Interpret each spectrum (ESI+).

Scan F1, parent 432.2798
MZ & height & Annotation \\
87.0444 & 5 & C4H7O2+ \\
89.0601 & 100 & C4H9O2+ (*CCOCCO) \\
90.0636 & 4 &  \\
133.0858 & 61 & C6H13O3+ (*CCOCCOCCO) \\
134.0892 & 4 &  \\
177.1119 & 15 & C8H17O4+ (*CCOCCOCCOCCO) \\
221.1381 & 3 &  \\
415.2531 & 9 & C18H39O10+ loss of NH3 \\
Which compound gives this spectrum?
Likely Nonaethylene glycol, OCCOCCOCCOCCOCCOCCOCCOCCOCCO (C18H38O10, [M+NH4]+). (p = 0.88). RT 2.5 min.
Chance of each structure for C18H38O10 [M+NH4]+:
  Nonaethylene glycol, OCCOCCOCCOCCOCCOCCOCCOCCOCCO: 88%
  not listed: 12%

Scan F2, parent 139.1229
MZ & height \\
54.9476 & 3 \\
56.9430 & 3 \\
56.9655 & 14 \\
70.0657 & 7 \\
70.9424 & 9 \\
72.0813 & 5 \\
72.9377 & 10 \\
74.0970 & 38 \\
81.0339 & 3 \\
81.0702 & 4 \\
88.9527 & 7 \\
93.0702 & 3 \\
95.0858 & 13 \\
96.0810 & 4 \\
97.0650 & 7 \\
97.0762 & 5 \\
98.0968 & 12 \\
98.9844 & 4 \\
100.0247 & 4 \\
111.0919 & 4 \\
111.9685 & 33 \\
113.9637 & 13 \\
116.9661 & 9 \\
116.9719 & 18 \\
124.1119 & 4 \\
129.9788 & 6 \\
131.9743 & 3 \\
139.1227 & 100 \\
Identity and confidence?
Ion formula probably C8H15N2+. The call may need more than this one scan. RT 2.6 min.

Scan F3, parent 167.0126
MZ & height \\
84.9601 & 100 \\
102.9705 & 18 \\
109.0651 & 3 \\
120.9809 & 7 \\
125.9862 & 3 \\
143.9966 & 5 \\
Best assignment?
Reads as inorganic or metal-containing ion. (p = 0.80). RT 2.5 min.

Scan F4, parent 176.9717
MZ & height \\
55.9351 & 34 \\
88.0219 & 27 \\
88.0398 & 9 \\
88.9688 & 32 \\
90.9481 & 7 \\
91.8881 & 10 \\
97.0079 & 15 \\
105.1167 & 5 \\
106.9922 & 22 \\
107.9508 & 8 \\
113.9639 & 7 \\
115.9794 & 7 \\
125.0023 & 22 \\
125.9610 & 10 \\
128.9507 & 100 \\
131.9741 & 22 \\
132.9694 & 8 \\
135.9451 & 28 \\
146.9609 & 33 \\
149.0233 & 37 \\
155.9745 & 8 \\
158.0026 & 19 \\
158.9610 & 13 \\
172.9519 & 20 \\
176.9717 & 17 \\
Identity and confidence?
Reads as inorganic or metal-containing ion. (p = 0.80). RT 2.6 min.

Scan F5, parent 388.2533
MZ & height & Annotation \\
86.0968 & 3 &  \\
87.0444 & 3 &  \\
89.0601 & 100 & C4H9O2+ (*CCOCCO) \\
90.0635 & 5 &  \\
133.0858 & 59 & C6H13O3+ (*CCOCCOCCO) \\
134.0893 & 4 &  \\
177.1118 & 12 & C8H17O4+ (*CCOCCOCCOCCO) \\
221.1386 & 2 &  \\
283.1745 & 2 &  \\
327.2010 & 3 &  \\
371.2271 & 15 & C16H35O9+ loss of NH3 \\
372.2297 & 3 &  \\
Which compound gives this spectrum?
Likely Octaethylene glycol, OCCOCCOCCOCCOCCOCCOCCOCCO (C16H34O9, [M+NH4]+). (p = 0.89). RT 2.4 min.
Chance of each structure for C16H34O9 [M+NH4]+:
  Octaethylene glycol, OCCOCCOCCOCCOCCOCCOCCOCCO: 89%
  not listed: 11%

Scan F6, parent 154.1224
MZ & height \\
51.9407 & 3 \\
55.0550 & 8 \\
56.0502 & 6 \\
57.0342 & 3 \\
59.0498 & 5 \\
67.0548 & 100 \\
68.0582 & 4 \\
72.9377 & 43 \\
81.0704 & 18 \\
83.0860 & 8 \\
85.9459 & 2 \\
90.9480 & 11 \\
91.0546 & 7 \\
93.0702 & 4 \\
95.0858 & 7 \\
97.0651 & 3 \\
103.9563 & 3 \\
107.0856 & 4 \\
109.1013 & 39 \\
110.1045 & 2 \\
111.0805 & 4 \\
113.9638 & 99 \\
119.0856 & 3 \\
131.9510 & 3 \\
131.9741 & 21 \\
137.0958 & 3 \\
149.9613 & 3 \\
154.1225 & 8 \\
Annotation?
Ion formula C9H16NO+; adduct and structure open. Some main peaks are unassigned, so the spectrum may be mixed. RT 2.6 min.

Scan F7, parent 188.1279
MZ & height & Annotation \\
55.0549 & 9 & C4H7+ loss of C5H11NO3 \\
67.0548 & 7 & C5H7+ loss of C4H11NO3 \\
69.0341 & 6 & C4H5O+ loss of C5H13NO2 \\
72.0814 & 4 & C4H10N+ loss of C5H8O3 \\
79.0547 & 12 & C6H7+ loss of C3H11NO3 \\
81.0703 & 5 & C6H9+ loss of C3H9NO3 \\
83.0859 & 16 & C6H11+ loss of C3H7NO3 \\
91.8878 & 5 &  \\
93.0702 & 8 & C7H9+ loss of C2H9NO3 \\
97.1014 & 27 & C7H13+ loss of C2H5NO3 \\
98.1048 & 3 &  \\
100.1124 & 6 & C6H14N+ loss of C3H4O3 \\
107.0857 & 45 & C8H11+ loss of CH7NO3 \\
109.1011 & 4 & C8H13+ loss of CH5NO3 \\
111.0806 & 12 & C7H11O+ loss of C2H7NO2 \\
124.1120 & 17 & C8H14N+ loss of CH2O2 + H2O \\
125.0960 & 52 & C8H13O+ loss of CH5NO2 \\
126.0995 & 6 &  \\
135.0801 & 31 & C9H11O+ loss of 2 H2O + NH3 \\
136.0835 & 3 &  \\
142.1224 & 23 & C8H16NO+ loss of CH2O2 \\
148.9771 & 5 &  \\
152.1066 & 18 & C9H14NO+ loss of 2 H2O \\
153.0907 & 27 & C9H13O2+ loss of H2O + NH3 \\
166.9873 & 5 &  \\
170.1172 & 100 & C9H16NO2+ loss of H2O \\
171.1012 & 7 & C9H15O3+ loss of NH3 \\
171.1207 & 14 &  \\
What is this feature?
Tentatively 9-amino-9-oxononanoic acid, NC(=O)CCCCCCCC(=O)O (C9H17NO3, [M+H]+). (p = 0.52). RT 2.5 min.
Chance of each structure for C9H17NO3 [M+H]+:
  9-amino-9-oxononanoic acid, NC(=O)CCCCCCCC(=O)O: 52%
  8-amino-7-oxononanoic acid, CC(N)C(=O)CCCCCC(=O)O: 7%
  8-amino-2-methyl-8-oxooctanoic acid, CC(CCCCCC(N)=O)C(=O)O: 5%
  not listed: 36%

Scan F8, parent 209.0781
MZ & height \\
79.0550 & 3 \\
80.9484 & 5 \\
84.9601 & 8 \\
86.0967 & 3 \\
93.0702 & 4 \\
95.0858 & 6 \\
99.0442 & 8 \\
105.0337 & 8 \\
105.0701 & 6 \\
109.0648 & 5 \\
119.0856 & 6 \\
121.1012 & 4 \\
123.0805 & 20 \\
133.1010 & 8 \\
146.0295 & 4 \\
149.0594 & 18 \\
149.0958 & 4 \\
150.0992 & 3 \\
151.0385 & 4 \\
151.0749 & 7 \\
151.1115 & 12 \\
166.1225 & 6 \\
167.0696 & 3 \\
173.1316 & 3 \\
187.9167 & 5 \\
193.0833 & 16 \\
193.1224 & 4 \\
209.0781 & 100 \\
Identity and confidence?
By mass alone: 123.0805 C8H11O+, 109.0648 C7H9O+, 99.0442 C5H7O2+, 95.0858 C7H11+, 93.0702 C7H9+. No confident formula. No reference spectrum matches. RT 2.4 min.

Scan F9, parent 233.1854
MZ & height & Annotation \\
55.0549 & 8 & C4H7+ loss of C7H18N2O3 \\
88.0220 & 7 &  \\
91.8874 & 16 &  \\
95.0857 & 8 & C7H11+ loss of C4H14N2O3 \\
97.0650 & 7 & C6H9O+ loss of C5H16N2O2 \\
97.1015 & 19 & C7H13+ loss of C4H12N2O3 \\
107.0857 & 21 & C8H11+ loss of C3H14N2O3 \\
113.9637 & 15 &  \\
125.0960 & 19 & C8H13O+ loss of C3H12N2O2 \\
131.9740 & 7 &  \\
135.0800 & 10 &  \\
135.1165 & 5 & C10H15+ loss of CH10N2O3 \\
153.0908 & 12 &  \\
163.1117 & 7 &  \\
164.9303 & 8 &  \\
170.1173 & 100 & C9H16NO2+ loss of C2H9NO \\
171.1206 & 12 &  \\
172.1327 & 13 & C9H18NO2+ loss of C2H7NO \\
173.1172 & 9 & C9H17O3+ loss of C2H8N2 \\
179.0702 & 7 &  \\
188.1277 & 6 & C9H18NO3+ loss of C2H7N \\
188.9249 & 8 &  \\
193.9298 & 30 &  \\
196.1329 & 15 &  \\
211.9398 & 21 &  \\
214.1433 & 12 &  \\
215.1468 & 11 &  \\
217.1427 & 13 &  \\
Identity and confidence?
Ion formula probably C11H25N2O3+. This ion alone may not settle the call. (p = 0.84). RT 2.5 min.

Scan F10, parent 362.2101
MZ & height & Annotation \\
72.0813 & 41 & C4H10N+ \\
72.8892 & 3 &  \\
80.9484 & 3 &  \\
86.0968 & 100 & C5H12N+ \\
87.1001 & 5 &  \\
104.0529 & 4 & C4H10NS+ \\
132.0177 & 3 &  \\
150.0581 & 14 & C5H12NO2S+ \\
152.0562 & 7 &  \\
152.8562 & 3 &  \\
185.1645 & 60 & C10H21N2O+ loss of C6H11NO3S \\
186.1678 & 9 &  \\
213.1595 & 25 & C11H21N2O2+ loss of C5H11NO2S \\
214.1623 & 4 &  \\
249.1262 & 12 & C10H21N2O3S+ loss of C6H11NO \\
255.8792 & 4 &  \\
331.1656 & 4 &  \\
338.7206 & 3 &  \\
Which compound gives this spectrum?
C16H32N3O4S+; most likely C16H31N3O4S as [M+H]+. No structure assigned. (p = 0.98). RT 2.4 min.
Chance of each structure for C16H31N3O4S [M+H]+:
  Ile-Val-Met, CCC(C)C(N)C(=O)NC(C(=O)NC(CCSC)C(=O)O)C(C)C: 19%
  Leu-Val-Met, CSCCC(NC(=O)C(NC(=O)C(N)CC(C)C)C(C)C)C(=O)O: 5%
  Val-Ile-Met, CCC(C)C(NC(=O)C(N)C(C)C)C(=O)NC(CCSC)C(=O)O: 4%
  not listed: 72%

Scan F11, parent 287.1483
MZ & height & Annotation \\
90.9772 & 5 &  \\
107.0493 & 30 & C7H7O+ loss of C7H16O5 \\
108.0528 & 3 &  \\
131.0491 & 3 &  \\
135.0804 & 16 & C9H11O+ loss of C5H12O5 \\
163.0751 & 41 &  \\
164.0788 & 5 &  \\
167.0700 & 100 & C9H11O3+ loss of C5H12O3 \\
168.0733 & 12 &  \\
181.0859 & 3 &  \\
193.0860 & 5 & C11H13O3+ loss of C3H10O3 \\
195.1012 & 37 & C11H15O3+ loss of C3H8O3 \\
196.1047 & 3 &  \\
207.1380 & 4 & C13H19O2+ loss of CH4O4 \\
211.0959 & 8 & C11H15O4+ loss of C3H8O2 \\
213.1117 & 34 & C11H17O4+ loss of C3H6O2 \\
214.1155 & 3 &  \\
225.1481 & 2 &  \\
253.1072 & 3 &  \\
What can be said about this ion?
C14H23O6+; most likely C14H22O6 as [M+H]+. No structure assigned. (p = 0.86). RT 2.4 min.
Chance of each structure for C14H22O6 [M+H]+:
  COc1cc(CCCO)cc(OC)c1OC(CO)CO: 14%
  not listed: 86%

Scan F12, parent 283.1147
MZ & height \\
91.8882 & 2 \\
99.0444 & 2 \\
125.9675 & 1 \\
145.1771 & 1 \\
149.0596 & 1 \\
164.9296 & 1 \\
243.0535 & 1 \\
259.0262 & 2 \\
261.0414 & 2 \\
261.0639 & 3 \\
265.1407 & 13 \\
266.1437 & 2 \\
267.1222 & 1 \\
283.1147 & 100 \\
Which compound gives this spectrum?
Ion formula C12H20NaO6+; adduct and structure open. This ion alone may not settle the call. RT 2.4 min.

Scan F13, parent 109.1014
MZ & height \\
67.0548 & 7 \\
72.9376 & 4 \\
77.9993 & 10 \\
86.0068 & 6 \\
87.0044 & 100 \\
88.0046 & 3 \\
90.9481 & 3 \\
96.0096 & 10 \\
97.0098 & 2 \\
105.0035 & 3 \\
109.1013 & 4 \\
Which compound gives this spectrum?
Ion formula C8H13+; adduct and structure open. This scan alone may not settle the call. Some main peaks are unassigned, so the spectrum may be mixed. RT 2.5 min.

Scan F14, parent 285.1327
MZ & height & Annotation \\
69.0705 & 2 &  \\
74.0969 & 4 &  \\
84.0449 & 2 &  \\
91.8883 & 2 &  \\
97.0650 & 4 &  \\
99.0445 & 3 &  \\
105.0701 & 2 &  \\
107.0493 & 31 & C7H7O+ loss of C7H14O5 \\
119.0491 & 2 &  \\
125.0596 & 3 &  \\
133.0650 & 3 &  \\
135.0803 & 15 & C9H11O+ loss of C5H10O5 \\
136.0757 & 5 &  \\
137.0598 & 3 &  \\
161.0597 & 3 &  \\
163.0751 & 61 & C10H11O2+ loss of C4H10O4 \\
164.9204 & 3 &  \\
167.0701 & 100 & C9H11O3+ loss of C5H10O3 \\
167.1065 & 2 &  \\
168.0779 & 5 &  \\
180.0775 & 3 &  \\
181.0855 & 3 &  \\
193.0856 & 7 & C11H13O3+ loss of C3H8O3 \\
195.1014 & 46 & C11H15O3+ loss of C3H6O3 \\
196.0728 & 7 &  \\
205.1217 & 2 &  \\
211.0961 & 14 & C11H15O4+ loss of C3H6O2 \\
213.1118 & 47 & C11H17O4+ loss of C3H4O2 \\
Identity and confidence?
C14H21O6+; most likely C14H20O6 as [M+H]+. No structure assigned. (p = 0.83). RT 2.6 min.

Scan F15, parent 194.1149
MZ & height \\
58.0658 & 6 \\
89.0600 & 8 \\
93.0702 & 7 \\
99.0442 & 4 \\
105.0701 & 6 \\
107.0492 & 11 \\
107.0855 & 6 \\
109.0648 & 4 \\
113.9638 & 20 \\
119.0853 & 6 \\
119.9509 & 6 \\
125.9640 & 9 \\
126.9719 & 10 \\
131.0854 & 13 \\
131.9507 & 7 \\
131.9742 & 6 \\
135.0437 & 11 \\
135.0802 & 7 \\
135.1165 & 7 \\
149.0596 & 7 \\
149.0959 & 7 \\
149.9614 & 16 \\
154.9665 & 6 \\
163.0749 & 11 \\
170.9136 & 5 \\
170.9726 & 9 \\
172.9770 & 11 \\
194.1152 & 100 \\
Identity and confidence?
Reads as inorganic or metal-containing ion. This scan alone may not settle the call. (p = 0.78). RT 2.6 min.

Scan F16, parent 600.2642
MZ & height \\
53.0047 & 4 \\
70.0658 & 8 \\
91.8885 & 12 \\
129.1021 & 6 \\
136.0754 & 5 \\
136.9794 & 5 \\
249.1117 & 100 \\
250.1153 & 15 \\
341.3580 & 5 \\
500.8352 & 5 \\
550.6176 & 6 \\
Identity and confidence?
By mass alone: 136.0754 C8H10NO+, 129.1021 C6H13N2O+. No confident formula. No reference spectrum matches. RT 2.4 min.

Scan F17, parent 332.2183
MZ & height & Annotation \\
72.0813 & 12 & C4H10N+ \\
74.0969 & 47 & C4H12N+ \\
86.0968 & 100 & C5H12N+ \\
91.8883 & 5 &  \\
110.0713 & 27 & C5H8N3+ \\
111.9103 & 6 &  \\
127.0865 & 7 & C6H11N2O+ \\
134.1176 & 6 & C6H16NO2+ loss of C9H14N2O3 \\
137.0955 & 7 & C9H13O+ loss of C6H17N3O4 \\
149.0594 & 11 & C9H9O2+ loss of C6H21N3O3 \\
153.0909 & 7 & C9H13O2+ loss of C6H17N3O3 \\
183.1012 & 12 & C10H15O3+ loss of C5H15N3O2 \\
186.1231 & 9 & C8H16N3O2+ loss of C7H14O3 \\
227.1134 & 16 &  \\
Best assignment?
Ion formula probably C15H30N3O5+. (p = 0.79). RT 2.4 min.

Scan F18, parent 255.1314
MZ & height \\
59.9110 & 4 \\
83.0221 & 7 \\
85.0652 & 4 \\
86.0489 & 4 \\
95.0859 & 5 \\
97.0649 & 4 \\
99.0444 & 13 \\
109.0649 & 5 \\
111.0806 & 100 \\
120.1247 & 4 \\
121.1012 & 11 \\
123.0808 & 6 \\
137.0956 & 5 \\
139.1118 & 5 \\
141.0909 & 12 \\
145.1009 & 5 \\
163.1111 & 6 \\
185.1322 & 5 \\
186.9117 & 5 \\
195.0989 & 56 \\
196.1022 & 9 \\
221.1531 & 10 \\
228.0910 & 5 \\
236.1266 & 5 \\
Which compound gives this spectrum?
By mass alone: 141.0909 C8H13O2+, 111.0806 C7H11O+, 99.0444 C5H7O2+. No confident formula. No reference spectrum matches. RT 2.6 min.

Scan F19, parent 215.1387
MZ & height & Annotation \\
56.0502 & 11 & C3H6N+ loss of C7H13NO3 \\
67.0548 & 8 & C5H7+ loss of C5H12N2O3 \\
69.0704 & 5 & C5H9+ loss of C5H10N2O3 \\
91.0547 & 2 &  \\
93.0702 & 2 &  \\
95.0859 & 4 & C7H11+ loss of C3H8N2O3 \\
109.1013 & 26 & C8H13+ loss of C2H6N2O3 \\
111.1169 & 2 &  \\
119.0855 & 5 & C9H11+ loss of CH8N2O3 \\
136.1119 & 2 &  \\
137.0959 & 20 & C9H13O+ loss of CH6N2O2 \\
138.0993 & 2 &  \\
154.1224 & 100 & C9H16NO+ loss of CH3NO2 \\
155.1062 & 6 & C9H15O2+ loss of CH4N2O \\
155.1257 & 10 &  \\
172.1329 & 46 & C9H18NO2+ loss of HNCO \\
173.1170 & 7 & C9H17O3+ loss of CH2N2 \\
173.1363 & 5 &  \\
197.1284 & 3 &  \\
Identity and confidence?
Likely Dethiobiotin, CC1NC(=O)NC1CCCCCC(=O)O (C10H18N2O3, [M+H]+). (p = 0.78). RT 2.6 min.
Chance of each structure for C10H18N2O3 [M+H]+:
  Dethiobiotin, CC1NC(=O)NC1CCCCCC(=O)O: 78%
  not listed: 22%

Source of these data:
Organism or sample type: Homo sapiens
Acquired on: Q Exactive
Study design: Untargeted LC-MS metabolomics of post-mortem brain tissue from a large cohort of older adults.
Run details: material: brain tissue
Project: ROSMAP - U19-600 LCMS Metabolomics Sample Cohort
